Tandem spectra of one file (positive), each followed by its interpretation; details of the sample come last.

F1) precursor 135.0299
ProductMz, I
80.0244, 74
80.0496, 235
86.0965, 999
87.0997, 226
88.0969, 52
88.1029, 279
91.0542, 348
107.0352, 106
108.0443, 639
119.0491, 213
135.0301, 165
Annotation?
Ion formula probably C5H3N4O+. This ion alone may not settle the call. Some main peaks are unassigned, so the spectrum may be mixed. It comes off at 0.4 min.

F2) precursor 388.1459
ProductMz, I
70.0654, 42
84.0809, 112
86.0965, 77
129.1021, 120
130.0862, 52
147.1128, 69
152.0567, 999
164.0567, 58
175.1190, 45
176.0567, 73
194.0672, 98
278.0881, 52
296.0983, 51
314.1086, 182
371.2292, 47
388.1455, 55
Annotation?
Ion formula probably C14H22N5O8+. It comes off at 0.3 min.
Peak formulas, by exact mass: 70.0654: C4H8N+; 84.0809: C5H10N+; 86.0965: C5H12N+; 129.1021: C6H13N2O+; 130.0862: C6H12NO2+; 147.1128: C6H15N2O2+; 152.0567: C5H6N5O+; 164.0567: C6H6N5O+; 175.1190: C6H15N4O2+; 176.0567: C7H6N5O+; 194.0672: C7H8N5O2+; 296.0983: C11H14N5O5+ loss of C3H8O3; 314.1086: C11H16N5O6+ loss of C3H6O2; 388.1455: precursor

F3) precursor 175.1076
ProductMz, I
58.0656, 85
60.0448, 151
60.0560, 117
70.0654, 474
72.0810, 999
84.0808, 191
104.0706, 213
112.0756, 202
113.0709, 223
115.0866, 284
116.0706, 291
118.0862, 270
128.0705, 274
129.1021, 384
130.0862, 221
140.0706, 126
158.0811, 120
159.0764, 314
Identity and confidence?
Likely Gly-Val, CC(C)C(NC(=O)CN)C(=O)O or a close isomer (C7H14N2O3, [M+H]+). Likely class: Carboxylic acids and derivatives. It comes off at 0.3 min.
Peak formulas, by exact mass: 58.0656: C3H8N+; 60.0448: C2H6NO+; 70.0654: C4H8N+; 72.0810: C4H10N+; 84.0808: C5H10N+ loss of C2H5NO3; 104.0706: C4H10NO2+ loss of C3H5NO; 112.0756: C6H10NO+ loss of CH5NO2; 113.0709: C5H9N2O+ loss of C2H6O2; 115.0866: C5H11N2O+ loss of C2H4O2; 116.0706: C5H10NO2+ loss of C2H5NO; 118.0862: C5H12NO2+ loss of C2H3NO; 128.0705: C6H10NO2+ loss of CH5NO; 129.1021: C6H13N2O+ loss of CH2O2; 130.0862: C6H12NO2+ loss of CH3NO; 140.0706: C7H10NO2+ loss of H2O + NH3; 158.0811: C7H12NO3+ loss of NH3; 159.0764: C6H11N2O3+ loss of CH4
Chance of each structure for C7H14N2O3 [M+H]+: Gly-Val, CC(C)C(NC(=O)CN)C(=O)O 0.83; not listed 0.17

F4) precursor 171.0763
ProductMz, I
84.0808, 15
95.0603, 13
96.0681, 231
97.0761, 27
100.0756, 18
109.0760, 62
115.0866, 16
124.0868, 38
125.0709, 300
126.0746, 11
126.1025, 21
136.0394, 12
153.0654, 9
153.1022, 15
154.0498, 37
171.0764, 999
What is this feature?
[M+H]+ of C7H10N2O3; best candidate, uncertain: 1-methyl-5-imidazolelactic acid, Cn1cncc1CC(O)C(=O)O. Likely class: Azoles. It comes off at 0.3 min.
Peak formulas, by exact mass: 84.0808: C5H10N+ loss of C2HNO3; 95.0603: C5H7N2+ loss of C2H4O3; 97.0761: C5H9N2+ loss of C2H2O3; 100.0756: C5H10NO+ loss of C2HNO2; 109.0760: C6H9N2+ loss of CH2O3; 115.0866: C5H11N2O+ loss of C2O2; 125.0709: C6H9N2O+ loss of CH2O2; 154.0498: C7H8NO3+ loss of NH3; 171.0764: precursor
Chance of each structure for C7H10N2O3 [M+H]+: 1-methyl-5-imidazolelactic acid, Cn1cncc1CC(O)C(=O)O 0.62; not listed 0.38

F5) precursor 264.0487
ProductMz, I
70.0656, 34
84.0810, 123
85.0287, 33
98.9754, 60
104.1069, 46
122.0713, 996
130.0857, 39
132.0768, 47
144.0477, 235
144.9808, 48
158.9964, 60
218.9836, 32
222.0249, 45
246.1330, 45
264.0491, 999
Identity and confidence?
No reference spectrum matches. No confident formula. It comes off at 0.3 min.

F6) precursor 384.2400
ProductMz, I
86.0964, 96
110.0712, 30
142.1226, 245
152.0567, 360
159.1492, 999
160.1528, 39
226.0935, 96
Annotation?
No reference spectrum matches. No confident formula. Small ions: 159.1492 C8H19N2O+, 142.1226 C8H16NO+, 86.0964 C5H12N+. It comes off at 0.4 min.

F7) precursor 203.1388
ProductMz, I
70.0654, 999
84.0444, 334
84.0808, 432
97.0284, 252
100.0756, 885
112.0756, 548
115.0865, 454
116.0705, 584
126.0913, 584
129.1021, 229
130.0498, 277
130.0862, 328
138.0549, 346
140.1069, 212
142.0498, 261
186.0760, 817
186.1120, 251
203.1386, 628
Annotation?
C9H19N2O3+; most likely C9H18N2O3 as [M+H]+. No structure assigned. Likely class: Carboxylic acids and derivatives. It comes off at 0.3 min.
Peak formulas, by exact mass: 70.0654: C4H8N+; 84.0444: C4H6NO+; 84.0808: C5H10N+; 97.0284: C5H5O2+; 100.0756: C5H10NO+; 112.0756: C6H10NO+ loss of C3H9NO2; 115.0865: C5H11N2O+ loss of C4H8O2; 116.0705: C5H10NO2+ loss of C4H9NO; 126.0913: C7H12NO+ loss of C2H7NO2; 129.1021: C6H13N2O+ loss of C3H6O2; 130.0498: C5H8NO3+ loss of C4H11N; 130.0862: C6H12NO2+ loss of C3H7NO; 140.1069: C8H14NO+ loss of CH5NO2; 186.1120: C9H16NO3+ loss of NH3; 203.1386: precursor

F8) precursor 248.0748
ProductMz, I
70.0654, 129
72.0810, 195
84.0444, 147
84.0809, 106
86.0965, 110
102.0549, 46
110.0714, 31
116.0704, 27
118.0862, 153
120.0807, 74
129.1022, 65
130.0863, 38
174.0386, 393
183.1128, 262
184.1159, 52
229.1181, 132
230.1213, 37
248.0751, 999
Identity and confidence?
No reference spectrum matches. No confident formula. Small ions: 130.0863 C6H12NO2+, 120.0807 C8H10N+, 118.0862 C5H12NO2+, 116.0704 C5H10NO2+, 110.0714 C5H8N3+, 102.0549 C4H8NO2+, 86.0965 C5H12N+, 84.0809 C5H10N+, 84.0444 C4H6NO+, 72.0810 C4H10N+, 70.0654 C4H8N+. Often a marker: 120.0807 (phenylalanine immonium), 86.0965 (leucine or isoleucine immonium), 84.0809 (lysine or pipecolate immonium); isomers are possible. It comes off at 0.4 min.

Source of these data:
Species: Homo sapiens
Instrument: Q Exactive
Preparation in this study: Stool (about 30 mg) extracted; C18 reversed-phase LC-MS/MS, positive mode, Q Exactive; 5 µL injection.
Run details: material: feces; method: C18 reversed-phase, positive mode, Q Exactive; clinical group: inflammatory bowel disease
Dataset: SEED - Hyperbaric
